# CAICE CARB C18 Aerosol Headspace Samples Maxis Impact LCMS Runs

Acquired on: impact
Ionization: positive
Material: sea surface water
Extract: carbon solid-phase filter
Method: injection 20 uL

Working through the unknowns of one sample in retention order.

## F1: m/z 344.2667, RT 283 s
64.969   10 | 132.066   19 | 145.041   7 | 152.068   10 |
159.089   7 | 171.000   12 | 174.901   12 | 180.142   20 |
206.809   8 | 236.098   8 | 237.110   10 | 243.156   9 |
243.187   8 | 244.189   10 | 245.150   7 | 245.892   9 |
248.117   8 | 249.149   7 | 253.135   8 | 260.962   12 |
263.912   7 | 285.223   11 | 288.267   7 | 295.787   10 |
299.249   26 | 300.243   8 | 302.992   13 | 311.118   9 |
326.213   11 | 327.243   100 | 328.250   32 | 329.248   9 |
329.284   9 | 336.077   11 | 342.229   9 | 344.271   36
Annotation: Mass differences fit NH3 to 327.243, CH3NO to 299.249. Formula candidates: C21H34N3O+, score 0.65. The first would be C21H33N3O as [M+H]+. If C21H34N3O+: peaks explained: 327.243 C21H31N2O+, 300.243 C19H30N3+, 299.249 C20H31N2+, 288.267 C20H34N+, 285.223 C20H29O+, 243.187 C16H23N2+, 145.041 C8H5N2O+.

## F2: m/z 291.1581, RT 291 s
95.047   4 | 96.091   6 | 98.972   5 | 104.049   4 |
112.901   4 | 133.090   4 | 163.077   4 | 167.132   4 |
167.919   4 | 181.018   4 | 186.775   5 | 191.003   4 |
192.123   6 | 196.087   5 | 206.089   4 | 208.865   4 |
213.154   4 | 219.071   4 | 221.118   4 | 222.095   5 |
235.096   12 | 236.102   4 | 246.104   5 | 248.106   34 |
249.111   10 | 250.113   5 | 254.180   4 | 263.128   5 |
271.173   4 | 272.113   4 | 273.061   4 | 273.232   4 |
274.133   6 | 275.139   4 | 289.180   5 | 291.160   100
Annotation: Mass differences fit NH3 to 274.133, C2H4 to 263.128, C2H7N to 246.104, C4H8 to 235.096.

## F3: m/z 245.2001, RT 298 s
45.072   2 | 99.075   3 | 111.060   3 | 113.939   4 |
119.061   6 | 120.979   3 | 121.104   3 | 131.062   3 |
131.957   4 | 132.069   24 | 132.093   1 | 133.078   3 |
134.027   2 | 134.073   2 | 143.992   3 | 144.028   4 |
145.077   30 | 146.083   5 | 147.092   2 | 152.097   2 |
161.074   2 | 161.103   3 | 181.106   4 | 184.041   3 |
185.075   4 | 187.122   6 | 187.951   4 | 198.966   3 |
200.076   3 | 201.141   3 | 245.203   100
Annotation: Ion C16H25N2+, likely [M+H]+ of C16H24N2; structure open.
Ranked candidates for C16H24N2 [M+H]+: 2-nonyl-1H-benzimidazole, CCCCCCCCCc1nc2ccccc2[nH]1 0.20; 3-octyl-1-pyrrol-1-ylpyrrole, CCCCCCCCc1ccn(-n2cccc2)c1 0.03; something else 0.77
Annotated peaks: 245.203 = C16H25N2+ (precursor); 187.122 = C12H15N2+ (loss of C4H10); 147.092 = C9H11N2+ (loss of C7H14); 145.077 = C9H9N2+; 133.078 = C8H9N2+; 131.062 = C8H7N2+; 119.061 = C7H7N2+
